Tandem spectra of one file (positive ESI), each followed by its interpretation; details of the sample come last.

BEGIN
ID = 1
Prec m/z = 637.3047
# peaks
147.1154 | 156,
175.0191 | 120,
337.0246 | 355,
337.1060 | 112,
393.0916 | 221,
525.1797 | 150 [C15H30N6NaO13+],
581.2374 | 732 [C19H38N6NaO13+ (C4H8 lost)],
582.2527 | 213,
635.4329 | 85,
637.3047 | 999 [C23H46N6NaO13+ (precursor)]
END
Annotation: Tentatively Neomycin, NCC1OC(OC2C(CO)OC(OC3C(O)C(N)CC(N)C3OC3OC(CN)C(O)C(O)C3N)C2O)C(N)C(O)C1O or a related isomer (C23H46N6O13, [M+Na]+). Likely class: Organooxygen compounds. Retention 423 s.
Ranked candidates for C23H46N6O13 [M+Na]+: Neomycin, NCC1OC(OC2C(CO)OC(OC3C(O)C(N)CC(N)C3OC3OC(CN)C(O)C(O)C3N)C2O)C(N)C(O)C1O, p=58% | NCC1OC(OC2C(N)CC(N)(O)CC2OC2OC(CO)C(OC3OC(CN)C(O)C(O)C3N)C2O)C(N)C(O)C1O, p=3% | NCC1OC(OC2C(CO)OC(OC3C(O)C(N)CC(N)C3OC3OC(CN)C(O)C(O)C3N)C2O)C(N)(O)CC1O, p=3% | none of these, p=36%

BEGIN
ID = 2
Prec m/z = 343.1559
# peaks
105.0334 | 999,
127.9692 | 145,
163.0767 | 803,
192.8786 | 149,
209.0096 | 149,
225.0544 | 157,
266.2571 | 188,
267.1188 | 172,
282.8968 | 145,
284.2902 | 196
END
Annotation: [M+H]+ of C20H22O5; probably Di(propylene glycol) dibenzoate, CC(COCC(C)OC(=O)c1ccccc1)OC(=O)c1ccccc1 or a near isomer. Some main peaks are unassigned, so the spectrum may be mixed. Retention 442 s.

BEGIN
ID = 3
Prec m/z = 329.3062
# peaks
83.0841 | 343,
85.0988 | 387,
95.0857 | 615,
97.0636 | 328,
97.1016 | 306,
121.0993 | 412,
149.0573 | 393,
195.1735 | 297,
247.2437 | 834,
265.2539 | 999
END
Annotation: The ion is C20H41O3+. Retention 433 s.

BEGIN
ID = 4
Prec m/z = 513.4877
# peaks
83.0867 | 251 [C6H11+],
85.0996 | 243,
95.0849 | 227 [C7H11+],
111.0807 | 165 [C7H11O+],
123.1170 | 284 [C9H15+],
169.1973 | 190,
239.2388 | 970 [C16H31O+],
240.2368 | 171,
257.2487 | 999 [C16H33O2+],
275.2623 | 385
END
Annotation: Tentative composition C32H65O4+. Retention 431 s.

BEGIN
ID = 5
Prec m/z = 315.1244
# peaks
93.0363 | 55,
105.0346 | 282 [C7H5O+],
106.0349 | 76,
116.9734 | 67,
132.9987 | 70,
145.0997 | 53,
149.0596 | 999 [C9H9O2+],
150.0639 | 93,
251.9077 | 104,
313.2593 | 65
END
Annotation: [M+H]+ of C18H18O5; probably Diethylene glycol dibenzoate, O=C(OCCOCCOC(=O)c1ccccc1)c1ccccc1 or a near isomer. Retention 451 s.
Ranked candidates for C18H18O5 [M+H]+: Diethylene glycol dibenzoate, O=C(OCCOCCOC(=O)c1ccccc1)c1ccccc1, p=42% | none of these, p=58%

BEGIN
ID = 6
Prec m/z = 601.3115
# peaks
179.0698 | 34 [C10H11O3+],
213.0317 | 33,
259.0336 | 71 [C8H13NaO6P+],
315.1083 | 68,
429.2454 | 38,
443.1782 | 28 [C19H33NaO8P+],
499.2571 | 51,
527.2292 | 47,
545.2462 | 44 [C24H43NaO10P+ (C4H8 lost)],
601.3121 | 999 [C28H51NaO10P+ (precursor)]
END
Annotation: Tentative composition C28H51NaO10P+. This ion alone may not settle the call. Retention 418 s.

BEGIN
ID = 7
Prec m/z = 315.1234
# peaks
85.1054 | 71,
95.0839 | 81,
105.0326 | 378 [C7H5O+],
109.1006 | 57 [C8H13+],
147.0080 | 54,
149.0598 | 999 [C9H9O2+],
150.0634 | 124,
155.0731 | 52,
245.2362 | 57,
257.2484 | 423
END
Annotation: [M+H]+ of C18H18O5; probably Diethylene glycol dibenzoate, O=C(OCCOCCOC(=O)c1ccccc1)c1ccccc1 or a near isomer. Retention 429 s.
Ranked candidates for C18H18O5 [M+H]+: Diethylene glycol dibenzoate, O=C(OCCOCCOC(=O)c1ccccc1)c1ccccc1, p=43% | none of these, p=57%

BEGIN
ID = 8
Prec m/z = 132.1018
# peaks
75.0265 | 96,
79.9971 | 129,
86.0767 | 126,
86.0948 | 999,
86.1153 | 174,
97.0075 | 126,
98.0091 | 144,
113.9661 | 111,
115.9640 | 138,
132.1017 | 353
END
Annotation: The ion is C6H14NO2+. This scan alone may not settle the call. Retention 446 s.

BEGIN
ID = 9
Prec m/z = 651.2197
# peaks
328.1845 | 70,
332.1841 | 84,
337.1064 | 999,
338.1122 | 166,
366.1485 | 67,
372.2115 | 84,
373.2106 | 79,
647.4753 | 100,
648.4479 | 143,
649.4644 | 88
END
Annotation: The ion is C36H36NaO10+. This scan alone may not settle the call. Retention 430 s.

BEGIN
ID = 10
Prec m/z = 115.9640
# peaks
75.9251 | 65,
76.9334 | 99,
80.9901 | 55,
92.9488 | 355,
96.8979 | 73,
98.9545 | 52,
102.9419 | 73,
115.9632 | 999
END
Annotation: Reads as inorganic or metal-containing ion. Retention 446 s.

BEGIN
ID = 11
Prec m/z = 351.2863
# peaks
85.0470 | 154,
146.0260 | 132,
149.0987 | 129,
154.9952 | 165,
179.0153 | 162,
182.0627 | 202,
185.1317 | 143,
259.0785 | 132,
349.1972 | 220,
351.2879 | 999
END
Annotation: The ion is C20H40NaO3+. This ion alone may not settle the call. Some main peaks are unassigned, so the spectrum may be mixed. Retention 433 s.

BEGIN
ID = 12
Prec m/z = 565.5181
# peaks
97.1014 | 270 [C7H13+],
135.1156 | 345 [C10H15+],
163.1486 | 327 [C12H19+],
167.1429 | 231 [C11H19O+],
247.2424 | 863 [C18H31+],
265.2548 | 999 [C18H33O+],
266.2559 | 416,
282.2799 | 244,
310.3113 | 477,
529.4995 | 301 [C36H65O2+ (2 H2O lost)]
END
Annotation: Tentative composition C36H69O4+. Likely class: Fatty Acyls. Retention 438 s.

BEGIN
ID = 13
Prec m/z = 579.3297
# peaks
134.9843 | 473 [C3H4O4P+],
145.0045 | 466 [C5H6O3P+],
162.9799 | 319 [C4H4O5P+],
180.9890 | 582 [C4H6O6P+],
216.9902 | 324 [C7H6O6P+],
234.9999 | 605 [C7H8O7P+],
262.9967 | 999,
319.0586 | 350,
375.1223 | 339,
449.1950 | 692 [C20H34O9P+]
END
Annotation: Tentative composition C28H52O10P+. Retention 421 s.

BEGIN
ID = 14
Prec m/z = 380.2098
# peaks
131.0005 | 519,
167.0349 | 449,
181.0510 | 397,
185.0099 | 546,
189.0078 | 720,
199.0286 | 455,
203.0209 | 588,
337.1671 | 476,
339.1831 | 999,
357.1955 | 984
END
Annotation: Reads as metal adduct ion. Retention 439 s.

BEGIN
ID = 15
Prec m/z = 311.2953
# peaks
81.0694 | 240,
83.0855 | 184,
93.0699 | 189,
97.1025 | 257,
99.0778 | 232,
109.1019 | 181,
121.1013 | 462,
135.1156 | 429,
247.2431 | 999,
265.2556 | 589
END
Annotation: Probably FA 18:1 ethyl ester, C20H38O2, as [M+H]+. Retention 432 s.

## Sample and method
Source: Homo sapiens
Acquired on: maXis
Extract: ethanol extraction
Material: stool
Recent antibiotic use: <6 months
Clinical group: rotavirus vaccine non-responder
Study: CMI - UVA Fecal Metabolomics 10.11.2018
